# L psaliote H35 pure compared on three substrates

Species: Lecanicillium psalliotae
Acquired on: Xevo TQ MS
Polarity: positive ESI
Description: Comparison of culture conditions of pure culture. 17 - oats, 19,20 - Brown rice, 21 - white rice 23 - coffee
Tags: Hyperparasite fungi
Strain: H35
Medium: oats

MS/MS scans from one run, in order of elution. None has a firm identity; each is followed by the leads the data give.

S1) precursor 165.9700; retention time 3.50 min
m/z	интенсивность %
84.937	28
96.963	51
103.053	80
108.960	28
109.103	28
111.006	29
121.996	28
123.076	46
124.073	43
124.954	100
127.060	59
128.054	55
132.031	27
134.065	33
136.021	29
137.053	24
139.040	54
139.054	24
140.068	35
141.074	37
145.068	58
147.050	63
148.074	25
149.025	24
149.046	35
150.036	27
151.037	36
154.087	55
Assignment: No confident formula. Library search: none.

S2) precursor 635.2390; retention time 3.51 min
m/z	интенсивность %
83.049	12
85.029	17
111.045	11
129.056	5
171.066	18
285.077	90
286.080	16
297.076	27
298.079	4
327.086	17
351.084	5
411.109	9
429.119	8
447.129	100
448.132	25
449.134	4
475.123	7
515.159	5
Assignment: Fragments with one fitting formula: 111.045 C6H7O2+, 85.029 C4H5O2+, 83.049 C5H7O+. No confident formula. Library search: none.

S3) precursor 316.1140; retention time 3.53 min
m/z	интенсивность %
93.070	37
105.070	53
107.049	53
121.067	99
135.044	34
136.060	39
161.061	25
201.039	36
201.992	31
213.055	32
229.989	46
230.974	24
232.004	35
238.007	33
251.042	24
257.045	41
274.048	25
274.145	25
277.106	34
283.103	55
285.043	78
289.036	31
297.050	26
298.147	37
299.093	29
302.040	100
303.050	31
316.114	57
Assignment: Fragments with one fitting formula: 107.049 C7H7O+, 105.070 C8H9+, 93.070 C7H9+. No confident formula. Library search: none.

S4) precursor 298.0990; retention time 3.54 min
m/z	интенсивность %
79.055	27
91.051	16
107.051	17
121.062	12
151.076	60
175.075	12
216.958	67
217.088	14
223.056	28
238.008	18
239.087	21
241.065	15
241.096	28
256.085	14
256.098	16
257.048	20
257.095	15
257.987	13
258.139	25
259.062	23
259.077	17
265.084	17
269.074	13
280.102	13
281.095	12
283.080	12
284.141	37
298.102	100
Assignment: Fragments with one fitting formula: 79.055 C6H7+. No confident formula. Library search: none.

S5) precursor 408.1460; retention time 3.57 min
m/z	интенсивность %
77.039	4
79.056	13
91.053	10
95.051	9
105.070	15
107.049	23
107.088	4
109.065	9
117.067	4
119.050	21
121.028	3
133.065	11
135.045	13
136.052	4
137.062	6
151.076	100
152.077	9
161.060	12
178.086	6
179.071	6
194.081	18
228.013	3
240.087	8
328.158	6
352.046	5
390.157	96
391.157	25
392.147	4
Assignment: Fragments with one fitting formula: 151.076 C9H11O2+, 109.065 C7H9O+, 107.049 C7H7O+, 105.070 C8H9+. No confident formula. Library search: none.

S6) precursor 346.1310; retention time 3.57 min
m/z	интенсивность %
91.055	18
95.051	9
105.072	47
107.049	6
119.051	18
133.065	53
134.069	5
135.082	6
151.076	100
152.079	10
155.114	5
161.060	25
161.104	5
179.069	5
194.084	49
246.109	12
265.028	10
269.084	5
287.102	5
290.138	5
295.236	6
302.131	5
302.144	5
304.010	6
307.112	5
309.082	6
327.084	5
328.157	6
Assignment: Fragments with one fitting formula: 151.076 C9H11O2+, 107.049 C7H7O+, 91.055 C7H7+. Commonly read as 91.055 (benzyl or tropylium), though other structures fit. No confident formula. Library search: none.

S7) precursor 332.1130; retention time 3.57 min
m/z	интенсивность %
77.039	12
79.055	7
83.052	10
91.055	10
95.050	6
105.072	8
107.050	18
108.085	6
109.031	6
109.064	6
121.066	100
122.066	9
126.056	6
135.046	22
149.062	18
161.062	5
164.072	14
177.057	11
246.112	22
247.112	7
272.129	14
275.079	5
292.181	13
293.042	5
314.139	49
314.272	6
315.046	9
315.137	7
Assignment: Ion formula probably C17H18NO6+.
Peak formulas, by exact mass: 77.039 C6H5+ | 79.055 C6H7+ | 91.055 C7H7+ | 95.050 C6H7O+ | 107.050 C7H7O+ | 109.064 C7H9O+ | 121.066 C8H9O+ | 126.056 C6H8NO2+ | 164.072 C9H10NO2+ | 177.057 C13H7N+•

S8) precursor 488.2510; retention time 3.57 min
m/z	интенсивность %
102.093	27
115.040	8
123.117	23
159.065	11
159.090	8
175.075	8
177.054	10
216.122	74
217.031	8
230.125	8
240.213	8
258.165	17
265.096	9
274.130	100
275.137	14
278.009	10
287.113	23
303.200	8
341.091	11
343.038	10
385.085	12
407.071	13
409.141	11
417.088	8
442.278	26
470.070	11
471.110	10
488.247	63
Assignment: Fragments with one fitting formula: 123.117 C9H15+, 115.040 C5H7O3+. No confident formula. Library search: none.

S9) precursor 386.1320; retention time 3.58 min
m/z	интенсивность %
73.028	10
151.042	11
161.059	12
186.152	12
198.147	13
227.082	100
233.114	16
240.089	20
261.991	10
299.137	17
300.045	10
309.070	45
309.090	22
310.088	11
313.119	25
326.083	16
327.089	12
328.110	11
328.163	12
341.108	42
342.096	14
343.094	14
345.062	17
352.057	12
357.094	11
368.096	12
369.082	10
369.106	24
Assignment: Likely formula C20H17F2N3O3 ([M+H]+, ion C20H18F2N3O3+).
Peak formulas, by exact mass: 73.028 C3H5O2+ | 161.059 C8H7N3O+• | 233.114 C15H15F2+ | 240.089 C14H12N2O2+• | 299.137 C18H17F2N2+ loss of C2HNO3 | 309.070 C17H9F2N3O+• | 309.090 C17H12FN3O2+• | 310.088 C18H13FNO3+ loss of C2H5FN2 | 328.110 C17H15FN3O3+ loss of C3H3F | 342.096 C19H14F2NO3+ loss of CH4N2 | 368.096 C20H14F2N2O3+• | 369.106 C20H15F2N2O3+ loss of NH3

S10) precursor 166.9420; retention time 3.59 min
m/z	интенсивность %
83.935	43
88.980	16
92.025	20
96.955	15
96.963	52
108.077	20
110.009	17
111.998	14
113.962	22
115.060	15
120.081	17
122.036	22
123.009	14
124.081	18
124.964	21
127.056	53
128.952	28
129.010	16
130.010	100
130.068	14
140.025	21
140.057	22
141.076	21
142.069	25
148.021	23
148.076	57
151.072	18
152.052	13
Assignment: No confident formula. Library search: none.

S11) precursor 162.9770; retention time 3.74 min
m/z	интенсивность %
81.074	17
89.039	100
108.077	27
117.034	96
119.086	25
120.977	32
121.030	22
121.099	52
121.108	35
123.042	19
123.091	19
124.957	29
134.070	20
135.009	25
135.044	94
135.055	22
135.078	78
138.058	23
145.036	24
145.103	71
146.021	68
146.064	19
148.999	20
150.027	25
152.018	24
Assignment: No confident formula. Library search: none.

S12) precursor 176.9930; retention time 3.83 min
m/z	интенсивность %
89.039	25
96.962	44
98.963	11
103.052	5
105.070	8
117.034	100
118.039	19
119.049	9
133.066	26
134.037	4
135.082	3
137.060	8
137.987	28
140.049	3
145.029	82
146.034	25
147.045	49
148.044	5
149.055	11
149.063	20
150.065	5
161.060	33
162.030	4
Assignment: No confident formula. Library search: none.

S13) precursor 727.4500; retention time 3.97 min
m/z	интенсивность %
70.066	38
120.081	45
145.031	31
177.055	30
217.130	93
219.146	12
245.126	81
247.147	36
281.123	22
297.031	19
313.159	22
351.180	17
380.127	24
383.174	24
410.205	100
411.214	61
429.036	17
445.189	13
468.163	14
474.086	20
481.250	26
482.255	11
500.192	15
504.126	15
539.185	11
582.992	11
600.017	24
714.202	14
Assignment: Fragments with one fitting formula: 120.081 C8H10N+, 70.066 C4H8N+. Commonly read as 120.081 (phenylalanine immonium), 70.066 (proline immonium), though other structures fit. No confident formula. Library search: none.

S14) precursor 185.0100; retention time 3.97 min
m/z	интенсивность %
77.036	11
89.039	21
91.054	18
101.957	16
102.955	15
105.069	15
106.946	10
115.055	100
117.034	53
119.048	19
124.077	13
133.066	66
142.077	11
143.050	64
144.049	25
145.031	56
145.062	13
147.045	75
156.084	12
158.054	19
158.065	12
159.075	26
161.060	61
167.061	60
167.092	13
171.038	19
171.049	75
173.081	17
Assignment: No confident formula. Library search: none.

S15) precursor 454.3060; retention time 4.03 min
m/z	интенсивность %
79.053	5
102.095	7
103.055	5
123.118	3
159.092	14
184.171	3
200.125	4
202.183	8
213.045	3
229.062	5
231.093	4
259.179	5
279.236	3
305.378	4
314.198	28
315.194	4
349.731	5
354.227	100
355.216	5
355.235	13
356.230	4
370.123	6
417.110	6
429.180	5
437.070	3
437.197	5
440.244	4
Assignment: Fragments with one fitting formula: 159.092 C10H11N2+, 103.055 C8H7+. No confident formula. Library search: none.

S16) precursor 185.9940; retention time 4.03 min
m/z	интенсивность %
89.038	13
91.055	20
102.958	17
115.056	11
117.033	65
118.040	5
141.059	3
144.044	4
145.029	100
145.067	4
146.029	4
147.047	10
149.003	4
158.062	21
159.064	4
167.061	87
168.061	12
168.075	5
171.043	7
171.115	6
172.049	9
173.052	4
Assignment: No confident formula. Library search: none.

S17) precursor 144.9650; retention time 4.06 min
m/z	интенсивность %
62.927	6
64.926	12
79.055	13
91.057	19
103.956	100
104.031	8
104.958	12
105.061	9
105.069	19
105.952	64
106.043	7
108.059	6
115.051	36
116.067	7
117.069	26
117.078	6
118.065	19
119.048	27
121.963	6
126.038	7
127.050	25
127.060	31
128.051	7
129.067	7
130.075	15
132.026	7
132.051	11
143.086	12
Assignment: No confident formula. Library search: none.

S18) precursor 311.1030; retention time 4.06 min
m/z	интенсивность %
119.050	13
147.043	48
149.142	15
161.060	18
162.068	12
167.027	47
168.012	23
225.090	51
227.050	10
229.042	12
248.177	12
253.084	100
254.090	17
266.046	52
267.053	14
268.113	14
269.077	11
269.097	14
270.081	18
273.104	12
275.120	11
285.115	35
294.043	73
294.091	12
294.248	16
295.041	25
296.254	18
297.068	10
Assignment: Neutral losses: C2H7N to 266.046. No confident formula. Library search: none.

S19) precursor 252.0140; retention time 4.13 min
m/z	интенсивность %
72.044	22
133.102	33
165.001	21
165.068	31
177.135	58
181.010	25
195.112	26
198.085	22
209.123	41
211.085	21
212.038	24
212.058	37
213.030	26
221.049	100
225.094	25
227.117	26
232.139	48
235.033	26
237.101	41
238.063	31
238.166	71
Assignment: No confident formula. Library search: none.
